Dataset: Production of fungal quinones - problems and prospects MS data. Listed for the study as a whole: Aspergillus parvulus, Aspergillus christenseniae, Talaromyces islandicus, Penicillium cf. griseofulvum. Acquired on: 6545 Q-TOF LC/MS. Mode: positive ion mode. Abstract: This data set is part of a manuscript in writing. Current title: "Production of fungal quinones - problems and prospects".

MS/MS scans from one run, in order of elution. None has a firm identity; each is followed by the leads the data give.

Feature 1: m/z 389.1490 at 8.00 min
  83.083 (999)
  389.144 (992) [C21H22N2NaO4+ precursor]
  55.054 (884) [C4H7+]
  60.044 (836) [C2H6NO+]
  114.994 (820)
  43.017 (764) [C2H3O+]
  371.135 (582) [C21H20N2NaO3+]
  69.069 (443) [C5H9+]
  347.138 (411) [C21H19N2O3+]
  88.038 (374) [C3H6NO2+]
Call: Ion formula C21H22N2NaO4+; adduct and structure open. Another ion of the same compound would help confirm this. (p = 0.95)

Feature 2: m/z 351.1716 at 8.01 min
  182.081 (999) [C9H12NO3+]
  210.128 (842) [C15H16N+]
  196.097 (216) [C10H14NO3+]
  196.110 (161) [C14H14N+]
  351.169 (145) [C21H23N2O3+ precursor]
  98.059 (108) [C5H8NO+]
  140.070 (54) [C7H10NO2+]
  95.085 (28)
  295.108 (28)
  183.083 (27)
Call: Likely formula C21H22N2O3 ([M+H]+, ion C21H23N2O3+). (p = 0.70)

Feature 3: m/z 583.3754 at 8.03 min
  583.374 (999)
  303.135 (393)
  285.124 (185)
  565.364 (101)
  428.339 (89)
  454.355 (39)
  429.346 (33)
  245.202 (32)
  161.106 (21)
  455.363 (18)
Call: Tentative formulas, best first: C32H52N2NaO6+ (score 0.37, explains 100%); C34H51N2O6+ (score 0.21, explains 98%).

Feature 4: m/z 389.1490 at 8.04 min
  389.148 (999) [C21H22N2NaO4+ precursor]
  79.054 (705) [C6H7+]
  226.122 (640) [C15H16NO+]
  83.086 (555) [C6H11+]
  109.100 (533) [C8H13+]
  135.029 (394)
  346.127 (377) [C19H19N2NaO3+•]
  118.066 (349) [C8H8N+]
  70.029 (339) [C3H4NO+]
  214.048 (251)
Call: Best ion formula, uncertain: C21H22N2NaO4+. Another ion of the same compound would help confirm this. (p = 0.81)

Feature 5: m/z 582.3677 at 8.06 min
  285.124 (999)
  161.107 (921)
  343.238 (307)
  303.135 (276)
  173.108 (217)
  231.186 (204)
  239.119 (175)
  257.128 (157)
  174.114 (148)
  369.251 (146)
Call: Low-mass fragments fit 161.107 C10H13N2+.

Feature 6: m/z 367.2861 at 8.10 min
  81.070 (999) [C6H9+]
  67.053 (964) [C5H7+]
  95.085 (806) [C7H11+]
  109.101 (647) [C8H13+]
  83.085 (479) [C6H11+]
  349.155 (448)
  69.069 (438) [C5H9+]
  121.101 (386) [C9H13+]
  123.117 (383) [C9H15+]
  263.237 (370) [C18H31O+]
Call: Likely formula C22H38O4 ([M+H]+, ion C22H39O4+). Class: Fatty Acyls. (p = 0.77)

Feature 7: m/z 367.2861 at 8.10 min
  67.053 (999) [C5H7+]
  81.070 (734) [C6H9+]
  160.076 (639)
  95.085 (611) [C7H11+]
  55.054 (542) [C4H7+]
  69.069 (292) [C5H9+]
  79.054 (245) [C6H7+]
  91.053 (179) [C7H7+]
  226.123 (139)
  83.085 (133) [C6H11+]
Call: Likely formula C22H38O4 ([M+H]+, ion C22H39O4+). (p = 0.87)

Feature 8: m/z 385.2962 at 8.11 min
  67.053 (999) [C5H7+]
  81.070 (827) [C6H9+]
  95.085 (662) [C7H11+]
  55.054 (632) [C4H7+]
  69.069 (351) [C5H9+]
  93.069 (264) [C7H9+]
  109.100 (237) [C8H13+]
  69.033 (235) [C4H5O+]
  79.054 (221) [C6H7+]
  91.054 (219) [C7H7+]
Call: Best ion formula, uncertain: C22H41O5+. Another ion of the same compound would help confirm this. (p = 0.80)

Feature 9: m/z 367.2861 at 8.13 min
  263.237 (999) [C18H31O+]
  367.286 (567) [C22H39O4+ precursor]
  245.228 (335)
  95.085 (184) [C7H11+]
  81.070 (132) [C6H9+]
  97.100 (130) [C7H13+]
  147.116 (124) [C11H15+]
  163.147 (123) [C12H19+]
  161.132 (112) [C12H17+]
  109.101 (110) [C8H13+]
Call: Likely formula C22H38O4 ([M+H]+, ion C22H39O4+). (p = 0.81)

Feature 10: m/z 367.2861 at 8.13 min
  81.070 (999) [C6H9+]
  69.069 (841) [C5H9+]
  95.085 (835) [C7H11+]
  109.100 (817) [C8H13+]
  349.156 (770)
  67.053 (688) [C5H7+]
  93.070 (579) [C7H9+]
  182.081 (571)
  121.102 (549) [C9H13+]
  87.044 (492) [C4H7O2+]
Call: Likely formula C22H38O4 ([M+H]+, ion C22H39O4+). A better scan would help confirm this. (p = 0.86)

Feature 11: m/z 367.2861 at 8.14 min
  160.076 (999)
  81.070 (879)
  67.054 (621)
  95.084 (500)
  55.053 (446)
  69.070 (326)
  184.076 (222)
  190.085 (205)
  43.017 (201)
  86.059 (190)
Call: Low-mass fragments fit 86.059 C4H8NO+, 81.070 C6H9+, 69.070 C5H9+, 67.054 C5H7+, 55.053 C4H7+, 43.017 C2H3O+.

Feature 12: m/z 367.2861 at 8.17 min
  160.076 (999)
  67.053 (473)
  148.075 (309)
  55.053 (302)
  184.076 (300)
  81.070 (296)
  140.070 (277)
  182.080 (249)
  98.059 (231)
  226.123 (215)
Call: Low-mass fragments fit 81.070 C6H9+, 67.053 C5H7+, 55.053 C4H7+.

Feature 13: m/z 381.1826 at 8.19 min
  182.081 (999) [C9H12NO3+]
  349.155 (611) [C21H21N2O3+]
  381.181 (330) [C22H25N2O4+ precursor]
  240.138 (208) [C16H18NO+]
  160.076 (120) [C10H10NO+]
  366.158 (85)
  307.145 (67) [C19H19N2O2+]
  98.059 (44) [C5H8NO+]
  140.070 (33)
  190.087 (22)
Call: Likely formula C22H24N2O4 ([M+H]+, ion C22H25N2O4+). (p = 0.72)

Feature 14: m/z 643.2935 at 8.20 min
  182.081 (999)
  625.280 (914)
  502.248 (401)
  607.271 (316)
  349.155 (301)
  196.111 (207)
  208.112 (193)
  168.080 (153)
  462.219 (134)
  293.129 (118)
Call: Neutral losses: H2O to 625.280. Tentative formulas, best first: C39H39N4O5+ (score 0.12, explains 100%); C30H47N2O11S+ (score 0.09, explains 100%).

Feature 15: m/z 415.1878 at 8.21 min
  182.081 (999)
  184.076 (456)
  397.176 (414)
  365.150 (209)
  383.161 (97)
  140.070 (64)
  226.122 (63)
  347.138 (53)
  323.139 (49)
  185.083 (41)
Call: Neutral losses: H2O to 397.176. Tentative formulas, best first: C22H27N2O6+ (score 0.83, explains 98%). The first would be C22H26N2O6 as [M+H]+. Assuming C22H27N2O6+: main product ions: 397.176 C22H25N2O5+, 383.161 C21H23N2O5+, 365.150 C21H21N2O4+, 347.138 C21H19N2O3+, 323.139 C19H19N2O3+, 226.122 C15H16NO+, 184.076 C12H10NO+, 182.081 C9H12NO3+, 140.070 C7H10NO2+.

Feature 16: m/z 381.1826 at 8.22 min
  182.081 (999) [C9H12NO3+]
  349.155 (656) [C21H21N2O3+]
  381.181 (405) [C22H25N2O4+ precursor]
  240.139 (248) [C16H18NO+]
  160.076 (142) [C10H10NO+]
  366.157 (93)
  307.144 (82) [C19H19N2O2+]
  98.059 (55) [C5H8NO+]
  140.070 (45) [C7H10NO2+]
  271.144 (43) [C16H19N2O2+]
Call: Likely formula C22H24N2O4 ([M+H]+, ion C22H25N2O4+). (p = 0.72)

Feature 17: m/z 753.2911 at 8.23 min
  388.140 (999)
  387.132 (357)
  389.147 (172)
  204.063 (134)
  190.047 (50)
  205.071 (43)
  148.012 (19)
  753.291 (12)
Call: Tentative formulas, best first: C41H46NaO12+ (score 0.22, explains 100%).

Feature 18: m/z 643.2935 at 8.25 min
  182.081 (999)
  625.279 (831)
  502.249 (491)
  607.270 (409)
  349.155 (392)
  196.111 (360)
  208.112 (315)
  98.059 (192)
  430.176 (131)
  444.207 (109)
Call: Neutral losses: H2O to 625.279. Tentative formulas, best first: C26H47N2O16+ (score 0.28, explains 97%).

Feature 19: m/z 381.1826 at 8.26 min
  381.181 (999) [C22H25N2O4+ precursor]
  349.155 (205) [C21H21N2O3+]
  182.081 (195) [C9H12NO3+]
  240.138 (34) [C16H18NO+]
  366.156 (21) [C21H22N2O4+•]
  160.075 (12) [C10H10NO+]
  196.097 (9) [C10H14NO3+]
Call: Likely formula C22H24N2O4 ([M+H]+, ion C22H25N2O4+). (p = 0.72)

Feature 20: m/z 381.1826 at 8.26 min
  182.081 (999) [C9H12NO3+]
  349.155 (587) [C21H21N2O3+]
  381.180 (307) [C22H25N2O4+ precursor]
  240.138 (242) [C16H18NO+]
  160.076 (178) [C10H10NO+]
  366.157 (96)
  307.144 (80) [C19H19N2O2+]
  98.059 (53) [C5H8NO+]
  222.112 (33)
  190.086 (27)
Call: Likely formula C22H24N2O4 ([M+H]+, ion C22H25N2O4+). (p = 0.72)

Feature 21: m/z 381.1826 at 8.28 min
  381.181 (999) [C22H25N2O4+ precursor]
  349.155 (213) [C21H21N2O3+]
  182.081 (199) [C9H12NO3+]
  240.137 (60) [C16H18NO+]
  366.157 (31) [C21H22N2O4+•]
  160.076 (12) [C10H10NO+]
Call: Likely formula C22H24N2O4 ([M+H]+, ion C22H25N2O4+). (p = 0.72)

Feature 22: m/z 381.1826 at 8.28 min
  182.081 (999) [C9H12NO3+]
  349.155 (536) [C21H21N2O3+]
  381.180 (333) [C22H25N2O4+ precursor]
  240.139 (205) [C16H18NO+]
  160.076 (148) [C10H10NO+]
  366.157 (105) [C21H22N2O4+•]
  307.145 (92) [C19H19N2O2+]
  98.059 (68) [C5H8NO+]
  190.085 (30)
  140.070 (30)
Call: Likely formula C22H24N2O4 ([M+H]+, ion C22H25N2O4+). (p = 0.72)

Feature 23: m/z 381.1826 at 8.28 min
  160.076 (999) [C10H10NO+]
  140.070 (674) [C7H10NO2+]
  98.060 (440) [C5H8NO+]
  182.081 (414) [C9H12NO3+]
  225.115 (322) [C15H15NO+•]
  70.064 (313) [C4H8N+]
  125.023 (283) [C6H5O3+]
  240.139 (209) [C16H18NO+]
  210.091 (144) [C14H12NO+]
  148.075 (134) [C9H10NO+]
Call: Likely formula C22H24N2O4 ([M+H]+, ion C22H25N2O4+). (p = 0.74)

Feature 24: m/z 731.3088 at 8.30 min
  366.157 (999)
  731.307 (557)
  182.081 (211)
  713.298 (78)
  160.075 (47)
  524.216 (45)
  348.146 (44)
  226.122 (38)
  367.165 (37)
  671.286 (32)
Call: The ion at 366.157 would be the monomer if this is a proton-bound dimer. Tentative formulas, best first: C29H51N2O19+ (score 0.09, explains 100%).

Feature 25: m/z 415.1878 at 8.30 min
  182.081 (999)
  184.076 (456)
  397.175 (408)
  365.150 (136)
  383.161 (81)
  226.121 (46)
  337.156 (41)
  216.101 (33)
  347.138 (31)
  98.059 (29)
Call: Neutral losses: H2O to 397.175. Tentative formulas, best first: C22H27N2O6+ (score 0.87, explains 87%). The first would be C22H26N2O6 as [M+H]+. Assuming C22H27N2O6+: assigned ions: 397.175 C22H25N2O5+, 383.161 C21H23N2O5+, 365.150 C21H21N2O4+, 337.156 C20H21N2O3+, 226.121 C15H16NO+, 184.076 C12H10NO+, 182.081 C9H12NO3+.

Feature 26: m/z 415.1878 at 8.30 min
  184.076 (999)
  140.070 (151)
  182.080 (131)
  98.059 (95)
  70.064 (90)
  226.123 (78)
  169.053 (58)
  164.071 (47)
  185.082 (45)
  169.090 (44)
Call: Low-mass fragments fit 70.064 C4H8N+. Tentative formulas, best first: C22H27N2O6+ (score 0.40, explains 96%).

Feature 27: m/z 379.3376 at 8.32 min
  69.069 (999) [C5H9+]
  57.069 (204) [C4H9+]
  41.038 (198) [C3H5+]
  55.054 (164) [C4H7+]
  83.085 (148) [C6H11+]
  81.070 (113) [C6H9+]
  105.069 (103) [C8H9+]
  93.069 (89) [C7H9+]
  145.101 (88) [C11H13+]
  131.085 (86) [C10H11+]
Call: Ion formula C28H43+; adduct and structure open. A better scan would help confirm this. (p = 0.98).
Chance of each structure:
0.23 Ergosterol, CC(C)C(C)C=CC(C)C1CCC2C3=CC=C4CC(O)CCC4(C)C3CCC21C as [M+H-H2O]+
0.07 CC(C)C(C)C=CC(C)C1CCC2C3C(O)C=C4CC(O)CCC4(C)C3CCC12C as [M+H-2H2O]+
0.04 CC1=C(C=CC2=CCCC3(C)C2CCC3C(C)C=CC(C)C(C)C)CC(O)CC1 as [M+H-H2O]+
0.03 ergosta-7,22-diene-3beta,6beta-diol, CC(C)C(C)C=CC(C)C1CCC2C3=CC(O)C4CC(O)CCC4(C)C3CCC21C as [M+H-2H2O]+
0.63 none of these

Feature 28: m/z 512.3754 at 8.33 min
  379.336 (999) [C28H43+]
  134.045 (193) [C4H8NO4+ (*OC(=O)C(N)CC(=O)O)]
  512.374 (116) [C32H50NO4+ precursor]
  253.195 (109) [C19H25+]
  69.069 (90) [C5H9+]
  125.132 (81) [C9H17+ (*C(C)C=CC(C)C(C)C)]
  255.211 (76) [C19H27+]
  57.069 (65) [C4H9+]
  309.257 (61) [C23H33+]
  121.101 (49) [C9H13+]
Call: [M+H]+ of C32H49NO4, probably 1-(ergostan-3beta-yl)-aspartate, CC(C)C(C)C=CC(C)C1CCC2C3=CC=C4CC(OC(=O)C(N)CC(=O)O)CCC4(C)C3CCC21C. (p = 0.72).
Chance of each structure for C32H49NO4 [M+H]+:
0.72 1-(ergostan-3beta-yl)-aspartate, CC(C)C(C)C=CC(C)C1CCC2C3=CC=C4CC(OC(=O)C(N)CC(=O)O)CCC4(C)C3CCC21C
0.28 none of these

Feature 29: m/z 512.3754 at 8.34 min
  69.069 (999) [C5H9+]
  379.335 (581) [C28H43+]
  83.085 (405) [C6H11+]
  125.132 (335) [C9H17+]
  253.196 (325) [C19H25+]
  57.069 (322) [C4H9+]
  134.045 (300) [C4H8NO4+]
  309.257 (213) [C23H33+]
  121.101 (211) [C9H13+]
  159.117 (179) [C12H15+]
Call: Best ion formula, uncertain: C32H50NO4+. (p = 0.76).
Chance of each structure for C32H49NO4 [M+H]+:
0.29 1-(ergostan-3beta-yl)-aspartate, CC(C)C(C)C=CC(C)C1CCC2C3=CC=C4CC(OC(=O)C(N)CC(=O)O)CCC4(C)C3CCC21C
0.71 none of these

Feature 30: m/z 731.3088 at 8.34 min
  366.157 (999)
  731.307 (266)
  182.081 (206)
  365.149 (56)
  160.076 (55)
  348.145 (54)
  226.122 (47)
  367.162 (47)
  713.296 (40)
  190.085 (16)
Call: The ion at 366.157 would be the monomer if this is a proton-bound dimer.
